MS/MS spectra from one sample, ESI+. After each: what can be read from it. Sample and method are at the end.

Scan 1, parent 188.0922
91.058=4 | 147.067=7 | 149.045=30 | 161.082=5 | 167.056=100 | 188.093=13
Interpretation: Likely siloxane background ion. Elutes at 11.2 min.

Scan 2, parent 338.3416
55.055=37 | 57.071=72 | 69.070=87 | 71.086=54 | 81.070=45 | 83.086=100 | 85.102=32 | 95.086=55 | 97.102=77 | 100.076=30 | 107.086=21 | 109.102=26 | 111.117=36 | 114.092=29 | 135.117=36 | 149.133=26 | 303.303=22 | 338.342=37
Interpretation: C22H44NO+; most likely C22H43NO as [M+H]+. No structure assigned. Likely class: Fatty Acyls. Elutes at 11.1 min.
Peak assignments: 55.055: C4H7+; 57.071: C4H9+; 69.070: C5H9+; 71.086: C5H11+; 81.070: C6H9+; 83.086: C6H11+; 85.102: C6H13+; 95.086: C7H11+; 97.102: C7H13+; 100.076: C5H10NO+; 107.086: C8H11+; 109.102: C8H13+; 111.117: C8H15+; 114.092: C6H12NO+; 135.117: C10H15+; 149.133: C11H17+; 338.342: precursor

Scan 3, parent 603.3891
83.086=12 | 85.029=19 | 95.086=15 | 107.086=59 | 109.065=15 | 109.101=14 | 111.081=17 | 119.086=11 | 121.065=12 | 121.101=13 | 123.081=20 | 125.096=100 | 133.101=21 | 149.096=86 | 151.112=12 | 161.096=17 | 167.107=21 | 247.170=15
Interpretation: Tentative composition C35H55O8+. Elutes at 11.0 min.
Peak assignments: 83.086: C6H11+; 85.029: C4H5O2+; 95.086: C7H11+; 107.086: C8H11+; 109.065: C7H9O+; 109.101: C8H13+; 111.081: C7H11O+; 119.086: C9H11+; 121.065: C8H9O+; 121.101: C9H13+; 123.081: C8H11O+; 125.096: C8H13O+; 133.101: C10H13+; 149.096: C10H13O+; 151.112: C10H15O+; 161.096: C11H13O+; 167.107: C10H15O2+; 247.170: C16H23O2+

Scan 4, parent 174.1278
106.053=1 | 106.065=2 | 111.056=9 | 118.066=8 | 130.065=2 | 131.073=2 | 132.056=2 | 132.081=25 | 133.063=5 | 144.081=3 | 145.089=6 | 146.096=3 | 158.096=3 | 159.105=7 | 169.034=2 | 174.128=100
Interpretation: Likely 2,2,4-Trimethyl-1,2-dihydroquinoline, CC1=CC(C)(C)Nc2ccccc21 (C12H15N, [M+H]+). Elutes at 11.1 min.
Chance of each structure for C12H15N [M+H]+: 2,2,4-Trimethyl-1,2-dihydroquinoline, CC1=CC(C)(C)Nc2ccccc21 84%; something else 16%
Peak assignments: 106.065: C7H8N+ loss of C5H8; 118.066: C8H8N+ loss of C4H8; 130.065: C9H8N+ loss of C3H8; 132.081: C9H10N+ loss of C3H6; 144.081: C10H10N+ loss of C2H6; 145.089: C10H11N+•; 146.096: C10H12N+ loss of C2H4; 158.096: C11H12N+ loss of CH4; 159.105: C11H13N+•; 174.128: precursor

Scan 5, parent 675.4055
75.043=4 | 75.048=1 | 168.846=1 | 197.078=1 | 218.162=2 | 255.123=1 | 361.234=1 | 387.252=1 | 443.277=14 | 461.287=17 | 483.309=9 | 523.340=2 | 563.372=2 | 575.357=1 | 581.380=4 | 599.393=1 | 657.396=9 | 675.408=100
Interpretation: C36H60NaO10+; most likely C36H60O10 as [M+Na]+. No structure assigned. Elutes at 10.9 min.
Chance of each structure for C36H60O10 [M+Na]+: CCC1(C2OC(C3OC(C)(O)C(C)CC3C)CC2C)C=CC(C2(C)CCC3(CC(O)C(C)C(C(C)C(OC)C(C)C(=O)O)O3)O2)O1 (in silico) 15%; CCC12CCC(O1)C1(C)CCC3(CC(O)C(C)C(O3)C(C)C(OC)C(C)C(=O)OCC3(O)OC(C(C)CC3C)C3CC(C)C2O3)O1 8%; something else 77%
Peak assignments: 75.043: C3H7O2+; 197.078: C8H14NaO4+; 255.123: C13H19O5+; 387.252: C22H36NaO4+; 443.277: C25H40NaO5+; 461.287: C25H42NaO6+; 483.309: C28H44NaO5+; 523.340: C31H48NaO5+; 675.408: precursor

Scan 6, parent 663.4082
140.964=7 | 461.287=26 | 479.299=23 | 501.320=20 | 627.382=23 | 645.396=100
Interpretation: C35H60NaO10+; most likely C35H60O10 as [M+Na]+. No structure assigned. Elutes at 10.7 min.

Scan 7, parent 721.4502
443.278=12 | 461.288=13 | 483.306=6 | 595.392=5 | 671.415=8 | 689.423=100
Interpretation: C38H66NaO11+; most likely C38H66O11 as [M+Na]+. No structure assigned. A better scan would help confirm this. Elutes at 11.1 min.
Peak assignments: 443.278: C25H40NaO5+; 461.288: C25H42NaO6+; 689.423: C37H62NaO10+ loss of CH4O

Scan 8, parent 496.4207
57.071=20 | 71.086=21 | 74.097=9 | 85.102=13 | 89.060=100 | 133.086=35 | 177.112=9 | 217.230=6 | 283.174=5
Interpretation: [M+NH4]+ of C26H54O7; a weak lead is 3,6,9,12,15,18-Hexaoxadotriacontan-1-ol, CCCCCCCCCCCCCCOCCOCCOCCOCCOCCOCCO or something close to it. Elutes at 10.9 min.
Chance of each structure for C26H54O7 [M+NH4]+: 3,6,9,12,15,18-Hexaoxadotriacontan-1-ol, CCCCCCCCCCCCCCOCCOCCOCCOCCOCCOCCO 58%; something else 42%
Peak assignments: 57.071: C4H9+; 71.086: C5H11+; 85.102: C6H13+

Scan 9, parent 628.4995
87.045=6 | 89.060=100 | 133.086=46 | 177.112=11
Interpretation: [M+NH4]+ of C32H66O10; a weak lead is CCCCCCCCCCCCCCOCCOCCOCCOCCOCCOCCOCCOCCOCCO or something close to it. Likely class: Organooxygen compounds. Elutes at 10.8 min.
Chance of each structure for C32H66O10 [M+NH4]+: CCCCCCCCCCCCCCOCCOCCOCCOCCOCCOCCOCCOCCOCCO 66%; something else 34%
Peak assignments: 87.045: C4H7O2+; 89.060: C4H9O2+; 133.086: C6H13O3+; 177.112: C8H17O4+

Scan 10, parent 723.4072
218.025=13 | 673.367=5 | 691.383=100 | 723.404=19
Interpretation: Tentative composition C40H60NaO10+. A better scan would help confirm this. Elutes at 10.9 min.
Peak assignments: 691.383: C39H56NaO9+ loss of CH4O; 723.404: precursor

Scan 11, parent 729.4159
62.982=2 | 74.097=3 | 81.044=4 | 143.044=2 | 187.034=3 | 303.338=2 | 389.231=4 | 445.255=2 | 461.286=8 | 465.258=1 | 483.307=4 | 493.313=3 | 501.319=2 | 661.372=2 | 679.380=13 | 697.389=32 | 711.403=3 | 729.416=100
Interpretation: Neutral losses: CH4O to 697.389. Fragments with one fitting formula: 74.097 C4H12N+. No confident formula. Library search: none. Elutes at 10.9 min.

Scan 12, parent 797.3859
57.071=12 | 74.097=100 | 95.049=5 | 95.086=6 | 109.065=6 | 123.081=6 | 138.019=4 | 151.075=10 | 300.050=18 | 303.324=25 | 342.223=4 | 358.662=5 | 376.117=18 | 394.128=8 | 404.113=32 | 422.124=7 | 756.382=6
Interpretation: C42H57N2O13+; most likely C42H56N2O13 as [M+H]+. No structure assigned. A better scan would help confirm this. Elutes at 11.1 min.
Peak assignments: 57.071: C4H9+; 74.097: C4H12N+; 95.049: C6H7O+; 95.086: C7H11+; 109.065: C7H9O+; 123.081: C8H11O+; 138.019: C6H4NO3+; 151.075: C9H11O2+; 300.050: C15H10NO6+; 394.128: C22H20NO6+; 404.113: C23H18NO6+; 422.124: C23H20NO7+

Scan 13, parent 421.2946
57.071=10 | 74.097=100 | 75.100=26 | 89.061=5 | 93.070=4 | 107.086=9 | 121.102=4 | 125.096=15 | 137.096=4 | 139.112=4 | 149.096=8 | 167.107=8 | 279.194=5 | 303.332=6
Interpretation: Tentative composition C25H41O5+. A better scan would help confirm this. Much of the strong signal is not assigned to this ion. Elutes at 10.9 min.

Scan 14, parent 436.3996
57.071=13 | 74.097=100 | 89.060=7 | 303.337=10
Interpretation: Composition C24H54NO5+; not identified further. Likely class: Organooxygen compounds. A better scan would help confirm this. Elutes at 11.1 min.
Peak assignments: 57.071: C4H9+

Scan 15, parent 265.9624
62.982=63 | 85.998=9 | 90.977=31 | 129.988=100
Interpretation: Likely inorganic or metal-containing ion. Elutes at 10.8 min.

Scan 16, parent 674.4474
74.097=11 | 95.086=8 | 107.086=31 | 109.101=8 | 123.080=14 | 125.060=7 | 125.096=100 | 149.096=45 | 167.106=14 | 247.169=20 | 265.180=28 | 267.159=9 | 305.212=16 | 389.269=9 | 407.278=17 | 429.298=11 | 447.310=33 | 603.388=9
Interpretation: [M+NH4]+ of C35H60O11; a weak lead is Monensin B, COC(C(C)C(=O)O)C(C)C1OC2(CCC(C)(C3CCC(C)(C4OC(C5OC(O)(CO)C(C)CC5C)CC4C)O3)O2)CC(O)C1C or something close to it. Elutes at 10.9 min.
Chance of each structure for C35H60O11 [M+NH4]+: Monensin B, COC(C(C)C(=O)O)C(C)C1OC2(CCC(C)(C3CCC(C)(C4OC(C5OC(O)(CO)C(C)CC5C)CC4C)O3)O2)CC(O)C1C 42%; CCC1(C2OC(C3OC(O)(CO)C(C)CC3C)CC2C)CCC(C2(C)CCC3(CC(O)C(C)C(C(C)C(O)C(C)C(=O)O)O3)O2)O1 5%; something else 53%
Peak assignments: 95.086: C7H11+; 107.086: C8H11+; 109.101: C8H13+; 123.080: C8H11O+; 125.060: C7H9O2+; 125.096: C8H13O+; 149.096: C10H13O+; 167.106: C10H15O2+; 247.169: C16H23O2+; 265.180: C16H25O3+; 267.159: C15H23O4+; 305.212: C19H29O3+

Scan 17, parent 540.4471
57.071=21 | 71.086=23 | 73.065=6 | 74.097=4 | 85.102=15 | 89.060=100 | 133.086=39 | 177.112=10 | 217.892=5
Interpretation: [M+NH4]+ of C28H58O8; a weak lead is CCCCCCCCCCCCCCOCCOCCOCCOCCOCCOCCOCCO or something close to it. Elutes at 10.9 min.
Chance of each structure for C28H58O8 [M+NH4]+: CCCCCCCCCCCCCCOCCOCCOCCOCCOCCOCCOCCO 61%; something else 39%
Peak assignments: 57.071: C4H9+; 71.086: C5H11+; 73.065: C4H9O+; 85.102: C6H13+

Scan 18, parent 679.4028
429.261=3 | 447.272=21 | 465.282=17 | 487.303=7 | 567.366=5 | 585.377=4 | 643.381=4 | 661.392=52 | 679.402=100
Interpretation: [M+Na]+ of C35H60O11; a weak lead is Monensin B, COC(C(C)C(=O)O)C(C)C1OC2(CCC(C)(C3CCC(C)(C4OC(C5OC(O)(CO)C(C)CC5C)CC4C)O3)O2)CC(O)C1C or something close to it. Likely class: Fatty Acyls. Elutes at 11.0 min.
Chance of each structure for C35H60O11 [M+Na]+: Monensin B, COC(C(C)C(=O)O)C(C)C1OC2(CCC(C)(C3CCC(C)(C4OC(C5OC(O)(CO)C(C)CC5C)CC4C)O3)O2)CC(O)C1C 43%; something else 57%
Peak assignments: 429.261: C24H38NaO5+; 447.272: C24H40NaO6+; 465.282: C24H42NaO7+; 487.303: C27H44NaO6+; 585.377: C33H54NaO7+ loss of C2H6O4; 661.392: C35H58NaO10+ loss of H2O; 679.402: precursor

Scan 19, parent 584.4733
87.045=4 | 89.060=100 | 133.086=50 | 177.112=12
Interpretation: [M+NH4]+ of C30H62O9; a weak lead is CCCCCCCCCCCCCCOCCOCCOCCOCCOCCOCCOCCOCCO or something close to it. Elutes at 10.8 min.
Chance of each structure for C30H62O9 [M+NH4]+: CCCCCCCCCCCCCCOCCOCCOCCOCCOCCOCCOCCOCCO 60%; something else 40%
Peak assignments: 87.045: C4H7O2+; 89.060: C4H9O2+; 133.086: C6H13O3+; 177.112: C8H17O4+

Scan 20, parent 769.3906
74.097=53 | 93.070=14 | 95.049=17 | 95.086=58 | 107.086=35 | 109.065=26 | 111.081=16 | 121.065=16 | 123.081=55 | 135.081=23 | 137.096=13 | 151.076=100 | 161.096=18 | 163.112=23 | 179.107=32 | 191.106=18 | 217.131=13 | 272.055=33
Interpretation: [M+H]+ of C41H56N2O12; a weak lead is CCCNCc1c2c(O)c3c(O)c(C)c4c(c3c1O)C(=O)C(C)(OC=CC(OC)C(C)C(OC(C)=O)C(C)C(O)C(C)C(O)C(C)C=CC=C(C)C(=O)N2)O4 or something close to it. Elutes at 10.9 min.
Chance of each structure for C41H56N2O12 [M+H]+: CCN(CC)C(=O)COc1cc2c(O)c3c(O)c(C)c4c(c13)C(=O)C(C)(OC=CC(OC)C(C)C(O)C(C)C(O)C(C)C(O)C(C)C=CC=C(C)C(=O)N2)O4 29%; CCCNCc1c2c(O)c3c(O)c(C)c4c(c3c1O)C(=O)C(C)(OC=CC(OC)C(C)C(OC(C)=O)C(C)C(O)C(C)C(O)C(C)C=CC=C(C)C(=O)N2)O4 7%; something else 64%
Peak assignments: 74.097: C4H12N+; 93.070: C7H9+; 95.049: C6H7O+; 95.086: C7H11+; 107.086: C8H11+; 109.065: C7H9O+; 111.081: C7H11O+; 121.065: C8H9O+; 123.081: C8H11O+; 135.081: C9H11O+; 137.096: C9H13O+; 151.076: C9H11O2+; 161.096: C11H13O+; 163.112: C11H15O+; 179.107: C11H15O2+; 191.106: C12H15O2+

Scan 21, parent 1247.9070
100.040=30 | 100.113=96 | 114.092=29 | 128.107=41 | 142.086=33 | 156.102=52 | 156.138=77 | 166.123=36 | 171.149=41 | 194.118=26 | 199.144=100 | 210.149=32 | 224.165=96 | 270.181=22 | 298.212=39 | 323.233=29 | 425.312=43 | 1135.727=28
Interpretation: C64H119N12O12+; most likely C64H115N11O12 as [M+NH4]+. No structure assigned. Elutes at 10.7 min.
Chance of each structure for C64H115N11O12 [M+NH4]+: CC=CCC(C)C(O)C1C(=O)NC(CC)C(=O)N(C)CC(=O)N(C)C(CC(C)C)C(=O)NC(C(C)C)C(=O)N(C)C(CC(C)C)C(=O)NC(C(C)C)C(=O)NC(C)C(=O)N(C)C(CC(C)C)C(=O)N(C)C(CC(C)C)C(=O)N(C)C(C(C)C)C(=O)N1C 19%; CC=CCC(C)C(O)C1C(=O)NC(CCC)C(=O)N(C)CC(=O)N(C)C(CC(C)C)C(=O)NC(CC(C)C)C(=O)N(C)C(CC(C)C)C(=O)NC(C)C(=O)NC(C)C(=O)N(C)C(CC(C)C)C(=O)N(C)C(CC(C)C)C(=O)N(C)C(C(C)C)C(=O)N1C 3%; something else 78%
Peak assignments: 100.040: C4H6NO2+; 100.113: C6H14N+; 114.092: C6H12NO+; 128.107: C7H14NO+; 142.086: C7H12NO2+; 156.102: C8H14NO2+; 156.138: C9H18NO+; 166.123: C10H16NO+; 171.149: C9H19N2O+; 194.118: C11H16NO2+; 199.144: C10H19N2O2+; 210.149: C12H20NO2+; 224.165: C13H22NO2+; 270.181: C13H24N3O3+; 323.233: C18H31N2O3+

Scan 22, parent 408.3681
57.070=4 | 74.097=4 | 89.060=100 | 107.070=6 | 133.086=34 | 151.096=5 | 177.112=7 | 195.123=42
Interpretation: [M+NH4]+ of C22H46O5; a weak lead is 2-[2-[2-(2-tetradecoxyethoxy)ethoxy]ethoxy]ethanol, CCCCCCCCCCCCCCOCCOCCOCCOCCO or something close to it. Elutes at 10.9 min.
Chance of each structure for C22H46O5 [M+NH4]+: 2-[2-[2-(2-tetradecoxyethoxy)ethoxy]ethoxy]ethanol, CCCCCCCCCCCCCCOCCOCCOCCOCCO 65%; something else 35%
Peak assignments: 57.070: C4H9+; 107.070: C4H11O3+; 151.096: C6H15O4+; 195.123: C8H19O5+

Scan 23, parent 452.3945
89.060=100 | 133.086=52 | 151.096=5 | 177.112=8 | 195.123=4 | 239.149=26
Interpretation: [M+NH4]+ of C24H50O6; probably CCCCCCCCCCCCCCOCCOCCOCCOCCOCCO or a near isomer. Likely class: Organooxygen compounds. Elutes at 10.9 min.
Chance of each structure for C24H50O6 [M+NH4]+: CCCCCCCCCCCCCCOCCOCCOCCOCCOCCO 75%; something else 25%
Peak assignments: 151.096: C6H15O4+; 195.123: C8H19O5+; 239.149: C10H23O6+

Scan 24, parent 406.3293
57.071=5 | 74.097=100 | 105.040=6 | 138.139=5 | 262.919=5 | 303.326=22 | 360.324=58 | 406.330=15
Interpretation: Tentative composition C23H45NNaO3+. A better scan would help confirm this. Elutes at 11.1 min.
Chance of each structure for C23H45NO3 [M+Na]+: Serinolamide A, CCCCCCCCCCCCCC=CCCC(=O)N(C)C(CO)COC 21%; something else 79%
Peak assignments: 57.071: C4H9+; 74.097: C4H12N+; 360.324: C22H43NNaO+ loss of CH2O2; 406.330: precursor

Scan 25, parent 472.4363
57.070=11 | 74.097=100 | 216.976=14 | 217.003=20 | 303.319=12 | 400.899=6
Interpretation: Tentative composition C28H58NO4+. A better scan would help confirm this. Elutes at 11.1 min.
Peak assignments: 57.070: C4H9+; 74.097: C4H12N+

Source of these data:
Mass spectrometer: Q Exactive HF
Preparation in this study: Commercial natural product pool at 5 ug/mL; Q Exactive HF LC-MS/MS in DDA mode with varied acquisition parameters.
Dose: 5 ug/mL
Material: commercial natural products pool
Method: DDA, microscans 1
Data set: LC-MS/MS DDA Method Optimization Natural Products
Tags: Natural compounds, Parameters, DDA
